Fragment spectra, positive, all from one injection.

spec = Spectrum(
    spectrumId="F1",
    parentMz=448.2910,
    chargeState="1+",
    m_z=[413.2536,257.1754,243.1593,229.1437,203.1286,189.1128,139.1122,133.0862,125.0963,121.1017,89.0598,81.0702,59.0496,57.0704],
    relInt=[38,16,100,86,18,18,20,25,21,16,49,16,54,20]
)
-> Tentatively 10-[2-(9-carboxynonanoyloxy)ethoxy]-10-oxodecanoic acid, O=C(O)CCCCCCCCC(=O)OCCOC(=O)CCCCCCCCC(=O)O or a related isomer (C22H38O8, [M+NH4]+). Confidence 0.50. Observed at 4.8 min.
Peak assignments: 57.0704 C4H9+ | 59.0496 C3H7O+ | 81.0702 C6H9+ | 89.0598 C4H9O2+ | 121.1017 C9H13+ | 125.0963 C8H13O+ | 133.0862 C6H13O3+ | 139.1122 C9H15O+ | 189.1128 C9H17O4+ | 203.1286 C10H19O4+ | 229.1437 C12H21O4+ | 243.1593 C13H23O4+ | 257.1754 C14H25O4+ (C8H17NO4 lost) | 413.2536 C22H37O7+ (H2O + NH3 lost)

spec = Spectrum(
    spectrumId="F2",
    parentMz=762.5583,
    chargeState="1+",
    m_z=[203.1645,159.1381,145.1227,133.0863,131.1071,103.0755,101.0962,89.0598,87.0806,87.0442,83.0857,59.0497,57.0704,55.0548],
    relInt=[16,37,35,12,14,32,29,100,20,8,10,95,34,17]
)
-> Best ion formula, uncertain: C37H80NO14+. Confidence 0.84. Observed at 4.9 min.
Peak assignments: 55.0548 C4H7+ | 57.0704 C4H9+ | 59.0497 C3H7O+ | 83.0857 C6H11+ | 87.0442 C4H7O2+ | 87.0806 C5H11O+ | 89.0598 C4H9O2+ | 101.0962 C6H13O+ | 103.0755 C5H11O2+ | 131.1071 C7H15O2+ | 133.0863 C6H13O3+ | 145.1227 C8H17O2+ | 159.1381 C9H19O2+ | 203.1645 C11H23O3+

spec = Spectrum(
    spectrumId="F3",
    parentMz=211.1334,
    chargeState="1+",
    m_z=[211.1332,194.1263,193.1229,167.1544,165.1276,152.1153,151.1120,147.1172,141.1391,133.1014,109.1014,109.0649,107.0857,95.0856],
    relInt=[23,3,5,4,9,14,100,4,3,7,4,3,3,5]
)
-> C12H19O3+; most likely C12H18O3 as [M+H]+. No structure assigned. Confidence 0.89. Observed at 4.7 min.
Peak assignments: 95.0856 C7H11+ (C5H8O3 lost) | 109.1014 C8H13+ (C4H6O3 lost) | 133.1014 C10H13+ (C2H6O3 lost) | 147.1172 C11H15+ (CH2O2 + H2O lost) | 151.1120 C10H15O+ (C2H4O2 lost) | 165.1276 C11H17O+ (CH2O2 lost) | 193.1229 C12H17O2+ (H2O lost) | 211.1332 precursor
Chance of each structure for C12H18O3 [M+H]+: Jasmonic acid, CCC=CCC1C(=O)CCC1CC(=O)O: 21% | CCCc1oc(CCC(=O)O)c(C)c1C (in silico): 9% | something else: 70%

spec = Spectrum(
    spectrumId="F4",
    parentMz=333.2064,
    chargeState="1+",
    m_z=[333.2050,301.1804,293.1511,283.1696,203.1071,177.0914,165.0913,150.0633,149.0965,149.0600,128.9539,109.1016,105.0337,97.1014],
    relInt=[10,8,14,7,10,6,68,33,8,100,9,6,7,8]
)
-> C20H29O4+; most likely C20H28O4 as [M+H]+. No structure assigned. Confidence 0.88. Observed at 5.0 min.
Peak assignments: 97.1014 C7H13+ | 105.0337 C7H5O+ | 109.1016 C8H13+ | 149.0600 C9H9O2+ (C11H20O2 lost) | 149.0965 C10H13O+ (C10H16O3 lost) | 165.0913 C10H13O2+ (C10H16O2 lost) | 177.0914 C11H13O2+ (C9H16O2 lost) | 203.1071 C13H15O2+ (C7H14O2 lost) | 283.1696 C19H23O2+ (CH6O2 lost) | 301.1804 C19H25O3+ (CH4O lost) | 333.2050 precursor
Chance of each structure for C20H28O4 [M+H]+: 7'-carboxy-gamma-tocotrienol, CC(=CCCC1(C)CCc2cc(O)c(C)c(C)c2O1)CCC(=O)O: 4% | COC(=O)C(C)=CCCC1(C)CCc2c(C)c(O)c(C)c(C)c2O1 (in silico): 4% | COC(=O)C1(C)CCCC2(C)c3cc(OC)c(OC)cc3CCC12: 3% | something else: 89%

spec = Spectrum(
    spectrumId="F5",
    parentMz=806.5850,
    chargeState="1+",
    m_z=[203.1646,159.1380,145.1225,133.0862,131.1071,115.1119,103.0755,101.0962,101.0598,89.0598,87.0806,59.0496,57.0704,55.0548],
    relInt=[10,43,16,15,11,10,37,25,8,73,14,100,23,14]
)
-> C39H84NO15+; most likely C39H80O15 as [M+NH4]+. No structure assigned. Confidence 0.79. Observed at 4.9 min.
Peak assignments: 55.0548 C4H7+ | 57.0704 C4H9+ | 59.0496 C3H7O+ | 87.0806 C5H11O+ | 89.0598 C4H9O2+ | 101.0598 C5H9O2+ | 101.0962 C6H13O+ | 103.0755 C5H11O2+ | 115.1119 C7H15O+ | 131.1071 C7H15O2+ | 133.0862 C6H13O3+ | 145.1225 C8H17O2+ | 159.1380 C9H19O2+ | 203.1646 C11H23O3+

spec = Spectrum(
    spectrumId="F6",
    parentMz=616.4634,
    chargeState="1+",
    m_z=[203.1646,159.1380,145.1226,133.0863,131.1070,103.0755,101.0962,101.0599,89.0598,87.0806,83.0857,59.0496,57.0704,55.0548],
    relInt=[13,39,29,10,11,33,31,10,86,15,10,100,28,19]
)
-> Tentatively CCCCCCCCCCOCCOCCOCCOCCOCCOCCOCCOCCOCCOCCO or a related isomer (C30H62O11, [M+NH4]+). Confidence 0.51. Observed at 4.8 min.
Peak assignments: 55.0548 C4H7+ | 57.0704 C4H9+ | 59.0496 C3H7O+ | 83.0857 C6H11+ | 87.0806 C5H11O+ | 89.0598 C4H9O2+ | 101.0599 C5H9O2+ | 101.0962 C6H13O+ | 103.0755 C5H11O2+ | 131.1070 C7H15O2+ | 133.0863 C6H13O3+ | 145.1226 C8H17O2+ | 159.1380 C9H19O2+ | 203.1646 C11H23O3+

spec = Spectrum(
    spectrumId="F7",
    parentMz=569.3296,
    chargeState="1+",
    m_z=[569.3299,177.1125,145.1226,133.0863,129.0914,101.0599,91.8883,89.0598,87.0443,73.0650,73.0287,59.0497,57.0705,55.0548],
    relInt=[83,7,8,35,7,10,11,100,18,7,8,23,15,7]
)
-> C28H50NaO10+; most likely C28H50O10 as [M+Na]+. No structure assigned. This ion alone may not settle the call. Confidence 0.80. Observed at 4.8 min.
Peak assignments: 55.0548 C4H7+ | 57.0705 C4H9+ | 59.0497 C3H7O+ | 73.0287 C3H5O2+ | 73.0650 C4H9O+ | 87.0443 C4H7O2+ | 89.0598 C4H9O2+ | 101.0599 C5H9O2+ | 129.0914 C7H13O2+ | 133.0863 C6H13O3+ | 145.1226 C8H17O2+ | 177.1125 C8H17O4+ | 569.3299 precursor

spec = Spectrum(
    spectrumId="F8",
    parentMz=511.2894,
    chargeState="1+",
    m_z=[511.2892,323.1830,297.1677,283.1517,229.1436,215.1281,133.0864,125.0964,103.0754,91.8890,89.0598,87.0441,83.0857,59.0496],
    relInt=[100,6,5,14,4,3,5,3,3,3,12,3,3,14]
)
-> C25H44NaO9+; most likely C25H44O9 as [M+Na]+. No structure assigned. This ion alone may not settle the call. Confidence 0.74. Observed at 4.9 min.
Peak assignments: 59.0496 C3H7O+ | 83.0857 C6H11+ | 87.0441 C4H7O2+ | 89.0598 C4H9O2+ | 103.0754 C5H11O2+ | 125.0964 C8H13O+ | 133.0864 C6H13O3+ | 215.1281 C11H19O4+ | 229.1436 C12H21O4+ | 283.1517 C13H24NaO5+ | 297.1677 C14H26NaO5+ | 323.1830 C16H28NaO5+ (C9H16O4 lost) | 511.2892 precursor

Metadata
Sample origin: Homo sapiens
Acquired on: Q Exactive
Study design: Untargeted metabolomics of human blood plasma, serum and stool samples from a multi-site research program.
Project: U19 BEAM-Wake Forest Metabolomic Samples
Keywords: Serum, Plasma, Fecal
